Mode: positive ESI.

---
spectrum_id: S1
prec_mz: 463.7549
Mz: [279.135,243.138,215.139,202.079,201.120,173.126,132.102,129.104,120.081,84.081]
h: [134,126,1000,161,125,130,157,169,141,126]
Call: Fragments with one fitting formula: 120.081 C8H10N+, 84.081 C5H10N+. tR 2.9 min.

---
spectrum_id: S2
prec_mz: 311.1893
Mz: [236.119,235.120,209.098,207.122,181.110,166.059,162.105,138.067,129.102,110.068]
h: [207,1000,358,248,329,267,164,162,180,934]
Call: Fragments with one fitting formula: 129.102 C6H13N2O+. tR 3.1 min.

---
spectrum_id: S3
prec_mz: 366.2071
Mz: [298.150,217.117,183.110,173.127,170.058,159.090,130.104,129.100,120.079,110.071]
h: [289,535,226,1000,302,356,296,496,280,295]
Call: Fragments with one fitting formula: 159.090 C10H11N2+, 120.079 C8H10N+. Often a marker: 159.090 (tryptophan immonium), 120.079 (phenylalanine immonium); isomers are possible. tR 3.2 min.

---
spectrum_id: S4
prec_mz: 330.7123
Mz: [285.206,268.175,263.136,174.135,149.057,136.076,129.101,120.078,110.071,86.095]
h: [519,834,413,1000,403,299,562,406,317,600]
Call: Fragments with one fitting formula: 86.095 C5H12N+. Often a marker: 86.095 (leucine or isoleucine immonium); isomers are possible. tR 3.1 min.

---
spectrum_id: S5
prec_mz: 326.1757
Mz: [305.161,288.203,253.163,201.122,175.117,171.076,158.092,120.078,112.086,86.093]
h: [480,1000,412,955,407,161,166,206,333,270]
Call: No annotation. tR 3.4 min.

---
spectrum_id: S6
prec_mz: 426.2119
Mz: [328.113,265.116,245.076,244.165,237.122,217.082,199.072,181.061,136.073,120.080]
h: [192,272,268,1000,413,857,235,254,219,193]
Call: Tentative composition C22H28N5O4+. This scan alone may not settle the call. Confidence 0.67. tR 2.9 min.
Annotated peaks: 120.080 C8H10N+ | 136.073 C6H8N4+• | 181.061 C11H7N3+• | 217.082 C11H11N3O2+• | 237.122 C12H17N2O3+ | 245.076 C12H11N3O3+• | 265.116 C13H17N2O4+ | 328.113 C16H16N4O4+•

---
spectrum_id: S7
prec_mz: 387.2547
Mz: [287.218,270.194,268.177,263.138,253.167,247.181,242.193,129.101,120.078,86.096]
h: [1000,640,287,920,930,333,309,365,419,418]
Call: Fragments with one fitting formula: 86.096 C5H12N+. Often a marker: 86.096 (leucine or isoleucine immonium); isomers are possible. tR 3.4 min.

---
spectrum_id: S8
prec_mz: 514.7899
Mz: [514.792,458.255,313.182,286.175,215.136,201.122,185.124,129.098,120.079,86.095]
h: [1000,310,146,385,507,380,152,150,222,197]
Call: Fragments with one fitting formula: 86.095 C5H12N+. Often a marker: 86.095 (leucine or isoleucine immonium); isomers are possible. tR 3.4 min.

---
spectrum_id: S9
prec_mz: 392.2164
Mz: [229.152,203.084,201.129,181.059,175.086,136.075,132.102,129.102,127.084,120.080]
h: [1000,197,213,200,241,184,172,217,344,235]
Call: C20H30N3O5+; most likely C20H29N3O5 as [M+H]+. No structure assigned. This scan alone may not settle the call. Confidence 0.73. tR 3.1 min.
Annotated peaks: 120.080 C8H10N+ | 129.102 C6H13N2O+ | 132.102 C6H14NO2+ | 136.075 C8H10NO+ | 175.086 C10H11N2O+ | 181.059 C8H9N2O3+ | 203.084 C16H11+ | 229.152 C11H21N2O3+
Ranked candidates for C20H29N3O5 [M+H]+: Tyr-Pro-Ile, CCC(C)C(NC(=O)C1CCCN1C(=O)C(N)Cc1ccc(O)cc1)C(=O)O 15% | Tyr-Pro-Leu, CC(C)CC(NC(=O)C1CCCN1C(=O)C(N)Cc1ccc(O)cc1)C(=O)O 8% | not listed 77%

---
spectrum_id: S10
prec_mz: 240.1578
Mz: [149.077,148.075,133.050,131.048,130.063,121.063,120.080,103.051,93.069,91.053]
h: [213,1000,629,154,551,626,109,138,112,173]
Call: Likely Salbutamol, CC(C)(C)NCC(O)c1ccc(O)c(CO)c1 (C13H21NO3, [M+H]+). Some main peaks are unassigned, so the spectrum may be mixed. tR 0.2 min.

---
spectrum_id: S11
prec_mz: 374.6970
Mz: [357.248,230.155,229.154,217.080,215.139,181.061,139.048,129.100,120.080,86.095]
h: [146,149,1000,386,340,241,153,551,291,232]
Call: Fragments with one fitting formula: 139.048 C6H7N2O2+, 120.080 C8H10N+, 86.095 C5H12N+. Often a marker: 120.080 (phenylalanine immonium), 86.095 (leucine or isoleucine immonium); isomers are possible. tR 3.5 min.

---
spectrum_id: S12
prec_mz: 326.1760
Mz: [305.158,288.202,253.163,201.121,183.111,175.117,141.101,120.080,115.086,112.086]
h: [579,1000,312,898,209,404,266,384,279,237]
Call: Fragments with one fitting formula: 120.080 C8H10N+, 115.086 C5H11N2O+. Often a marker: 120.080 (phenylalanine immonium); isomers are possible. tR 3.4 min.

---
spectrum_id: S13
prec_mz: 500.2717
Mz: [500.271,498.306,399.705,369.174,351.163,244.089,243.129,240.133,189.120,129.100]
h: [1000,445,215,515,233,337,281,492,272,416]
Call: Not annotated. tR 2.8 min.

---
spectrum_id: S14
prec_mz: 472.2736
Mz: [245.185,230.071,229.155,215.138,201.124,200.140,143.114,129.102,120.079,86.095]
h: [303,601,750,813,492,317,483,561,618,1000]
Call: Fragments with one fitting formula: 129.102 C6H13N2O+, 86.095 C5H12N+. Often a marker: 86.095 (leucine or isoleucine immonium); isomers are possible. tR 3.4 min.

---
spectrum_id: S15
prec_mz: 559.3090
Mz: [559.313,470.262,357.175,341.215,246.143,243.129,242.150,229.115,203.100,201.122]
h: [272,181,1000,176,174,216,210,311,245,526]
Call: Tentative composition C24H43N6O9+. This scan alone may not settle the call. Confidence 0.72. tR 3.2 min.
Annotated peaks: 201.122 C9H17N2O3+ | 203.100 C8H15N2O4+ | 229.115 C8H15N5O3+• | 243.129 C6H19N4O6+ | 246.143 C10H20N3O4+ | 357.175 C15H25N4O6+ | 470.262 C24H34N6O4+•

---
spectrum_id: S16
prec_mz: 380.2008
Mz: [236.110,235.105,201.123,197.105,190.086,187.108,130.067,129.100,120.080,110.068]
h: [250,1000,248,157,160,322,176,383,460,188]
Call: Fragments with one fitting formula: 120.080 C8H10N+. Often a marker: 120.080 (phenylalanine immonium); isomers are possible. tR 3.2 min.

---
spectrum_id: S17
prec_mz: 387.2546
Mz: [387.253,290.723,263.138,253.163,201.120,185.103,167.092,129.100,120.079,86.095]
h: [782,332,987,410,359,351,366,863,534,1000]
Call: Fragments with one fitting formula: 120.079 C8H10N+, 86.095 C5H12N+. Often a marker: 120.079 (phenylalanine immonium), 86.095 (leucine or isoleucine immonium); isomers are possible. tR 3.4 min.

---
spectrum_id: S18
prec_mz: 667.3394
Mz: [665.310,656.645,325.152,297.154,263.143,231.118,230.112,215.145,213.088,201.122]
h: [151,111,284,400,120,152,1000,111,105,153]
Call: Not annotated. tR 3.2 min.

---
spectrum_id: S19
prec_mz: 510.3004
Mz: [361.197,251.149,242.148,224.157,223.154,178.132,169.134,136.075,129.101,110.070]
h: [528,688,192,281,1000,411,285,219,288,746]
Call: C23H40N7O6+; most likely C23H39N7O6 as [M+H]+. No structure assigned. Confidence 0.82. tR 3.2 min.
Annotated peaks: 110.070 C5H8N3+ | 129.101 C6H13N2O+ | 136.075 C8H10NO+ | 178.132 C10H16N3+ | 223.154 C11H19N4O+ | 242.148 C11H20N3O3+ | 251.149 C12H19N4O2+

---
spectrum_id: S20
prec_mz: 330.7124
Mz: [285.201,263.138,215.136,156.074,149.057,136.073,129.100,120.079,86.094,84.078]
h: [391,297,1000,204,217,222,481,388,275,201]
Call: No confident match or formula. tR 3.1 min.

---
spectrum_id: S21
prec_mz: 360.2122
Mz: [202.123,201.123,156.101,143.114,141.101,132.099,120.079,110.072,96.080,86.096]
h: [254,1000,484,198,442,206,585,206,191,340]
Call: Tentative composition C16H30N3O6+. Confidence 0.59. tR 3.4 min.
Annotated peaks: 86.096 C5H12N+ | 96.080 C6H10N+ | 120.079 C8H10N+ | 141.101 C7H13N2O+ | 156.101 C8H14NO2+
Ranked candidates for C16H29N3O6 [M+H]+: Asp-Ile-Leu, CCC(C)C(NC(=O)C(N)CC(=O)O)C(=O)NC(CC(C)C)C(=O)O 14% | Asp-Ile-Ile, CCC(C)C(NC(=O)C(NC(=O)C(N)CC(=O)O)C(C)CC)C(=O)O 10% | Asp-Leu-Leu, CC(C)CC(NC(=O)C(CC(C)C)NC(=O)C(N)CC(=O)O)C(=O)O 10% | Leu-Asp-Leu, CC(C)CC(N)C(=O)NC(CC(=O)O)C(=O)NC(CC(C)C)C(=O)O 8% | Asp-Leu-Ile, CCC(C)C(NC(=O)C(CC(C)C)NC(=O)C(N)CC(=O)O)C(=O)O 4% | not listed 54%

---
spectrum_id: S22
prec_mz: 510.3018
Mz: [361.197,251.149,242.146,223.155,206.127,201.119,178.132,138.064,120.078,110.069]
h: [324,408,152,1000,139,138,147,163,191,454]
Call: C23H40N7O6+; most likely C23H39N7O6 as [M+H]+. No structure assigned. Confidence 0.84. tR 3.2 min.
Annotated peaks: 110.069 C5H8N3+ | 178.132 C10H16N3+ | 206.127 C11H16N3O+ | 223.155 C13H21NO2+• | 251.149 C12H19N4O2+

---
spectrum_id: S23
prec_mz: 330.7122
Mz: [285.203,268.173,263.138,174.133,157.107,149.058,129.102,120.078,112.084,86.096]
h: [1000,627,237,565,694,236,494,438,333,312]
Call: Fragments with one fitting formula: 86.096 C5H12N+. Often a marker: 86.096 (leucine or isoleucine immonium); isomers are possible. tR 3.2 min.

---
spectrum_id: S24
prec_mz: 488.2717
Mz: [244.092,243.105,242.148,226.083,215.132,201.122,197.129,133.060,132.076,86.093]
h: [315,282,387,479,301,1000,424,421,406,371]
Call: C21H38N5O8+; most likely C21H37N5O8 as [M+H]+. No structure assigned. This scan alone may not settle the call. Confidence 0.76. tR 3.4 min.
Annotated peaks: 132.076 C4H10N3O2+ | 133.060 C4H9N2O3+ | 201.122 C9H17N2O3+ | 242.148 C11H20N3O3+ | 243.105 C8H19O8+

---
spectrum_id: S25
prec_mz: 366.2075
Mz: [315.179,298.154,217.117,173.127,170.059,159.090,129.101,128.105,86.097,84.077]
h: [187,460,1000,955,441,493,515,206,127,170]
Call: Fragments with one fitting formula: 159.090 C10H11N2+, 86.097 C5H12N+. Often a marker: 159.090 (tryptophan immonium); isomers are possible. tR 3.3 min.

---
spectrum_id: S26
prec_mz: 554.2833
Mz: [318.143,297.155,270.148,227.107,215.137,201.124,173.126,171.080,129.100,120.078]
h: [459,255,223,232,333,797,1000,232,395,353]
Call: Tentative composition C25H40N5O9+. This scan alone may not settle the call. Confidence 0.72. tR 3.4 min.
Annotated peaks: 171.080 C12H11O+ | 201.124 C12H15N3+• | 215.137 C10H19N2O3+ | 270.148 C17H20NO2+ | 318.143 C16H20N3O4+
Ranked candidates for C25H39N5O9 [M+H]+: CC(C)CC(NC(=O)C(NC(=O)C(Cc1ccc(O)cc1)NC(=O)C(N)CO)C(C)O)C(=O)NC(C)C(=O)O 4% | CC(C)C(NC(=O)C(NC(=O)C(N)CO)C(C)O)C(=O)NC(C(=O)NC(Cc1ccccc1)C(=O)O)C(C)O (in silico) 4% | CC(C)CC(NC(=O)C(CO)NC(=O)C(N)Cc1ccccc1)C(=O)NC(CO)C(=O)NC(C(=O)O)C(C)O 3% | not listed 89%

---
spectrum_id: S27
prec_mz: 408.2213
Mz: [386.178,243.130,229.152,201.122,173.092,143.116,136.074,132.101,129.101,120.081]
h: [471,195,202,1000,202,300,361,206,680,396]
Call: Fragments with one fitting formula: 120.081 C8H10N+. Often a marker: 120.081 (phenylalanine immonium); isomers are possible. tR 3.0 min.

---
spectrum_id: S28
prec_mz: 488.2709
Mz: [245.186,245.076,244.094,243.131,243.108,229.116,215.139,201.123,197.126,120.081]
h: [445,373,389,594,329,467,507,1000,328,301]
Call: C21H38N5O8+; most likely C21H37N5O8 as [M+H]+. No structure assigned. This scan alone may not settle the call. Confidence 0.76. tR 3.4 min.
Annotated peaks: 197.126 C10H17N2O2+ | 201.123 C12H15N3+• | 215.139 C13H17N3+• | 229.116 C10H17N2O4+ | 245.076 C9H13N2O6+ | 245.186 C12H25N2O3+

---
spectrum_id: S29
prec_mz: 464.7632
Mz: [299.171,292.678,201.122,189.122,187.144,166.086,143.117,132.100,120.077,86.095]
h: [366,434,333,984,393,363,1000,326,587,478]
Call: Fragments with one fitting formula: 86.095 C5H12N+. Often a marker: 86.095 (leucine or isoleucine immonium); isomers are possible. tR 3.3 min.

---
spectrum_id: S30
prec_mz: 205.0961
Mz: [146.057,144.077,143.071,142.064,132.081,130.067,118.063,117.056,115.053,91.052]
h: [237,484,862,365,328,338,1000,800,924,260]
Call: C11H13N2O2+; most likely C11H12N2O2 as [M+H]+. No structure assigned. This scan alone may not settle the call. Confidence 0.74. tR 0.7 min.
Annotated peaks: 115.053 C9H7+ (loss of C2H6N2O2) | 117.056 C8H7N+• | 142.064 C10H8N+ (loss of CH5NO2) | 143.071 C10H9N+•
Ranked candidates for C11H12N2O2 [M+H]+: Tryptophan, NC(Cc1c[nH]c2ccccc12)C(=O)O 11% | not listed 89%

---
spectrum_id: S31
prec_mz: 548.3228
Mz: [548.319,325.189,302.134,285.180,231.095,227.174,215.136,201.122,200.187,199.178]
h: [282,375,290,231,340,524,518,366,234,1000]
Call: Tentative composition C27H50NO8S+. This spectrum alone may not be enough to confirm it. tR 3.3 min.

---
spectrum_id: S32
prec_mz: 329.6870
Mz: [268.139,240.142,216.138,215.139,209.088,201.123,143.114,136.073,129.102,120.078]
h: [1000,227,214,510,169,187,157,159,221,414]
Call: Fragments with one fitting formula: 129.102 C6H13N2O+. tR 2.9 min.

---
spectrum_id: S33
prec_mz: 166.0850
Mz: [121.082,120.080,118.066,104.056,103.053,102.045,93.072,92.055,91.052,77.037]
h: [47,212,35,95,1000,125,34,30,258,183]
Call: Tentatively Phenylalanine, NC(Cc1ccccc1)C(=O)O (C9H11NO2, [M+H]+). Confidence 0.68. tR 0.5 min.
Annotated peaks: 77.037 C6H5+ (loss of C3H7NO2) | 102.045 C8H6+• | 103.053 C8H7+ (loss of CH5NO2) | 120.080 C8H10N+ (loss of CH2O2)
Ranked candidates for C9H11NO2 [M+H]+: Phenylalanine, NC(Cc1ccccc1)C(=O)O 68% | not listed 32%

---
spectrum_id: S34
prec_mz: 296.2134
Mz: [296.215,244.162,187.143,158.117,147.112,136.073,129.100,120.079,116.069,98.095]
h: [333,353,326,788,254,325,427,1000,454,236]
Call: Fragments with one fitting formula: 120.079 C8H10N+, 98.095 C6H12N+. Often a marker: 120.079 (phenylalanine immonium); isomers are possible. tR 0.6 min.

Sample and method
Source: Homo sapiens
Mass spectrometer: maXis
Study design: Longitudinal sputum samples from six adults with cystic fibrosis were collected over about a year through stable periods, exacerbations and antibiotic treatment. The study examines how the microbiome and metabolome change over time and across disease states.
Sample: method: Bruker maXis Impact II, C18 reversed-phase LC-MS/MS; extract: ethyl acetate and methanol; material: sputum; clinical group: cystic fibrosis
Study: Longitudinal CF Sputum Samples
Tags: Cystic Fibrosis
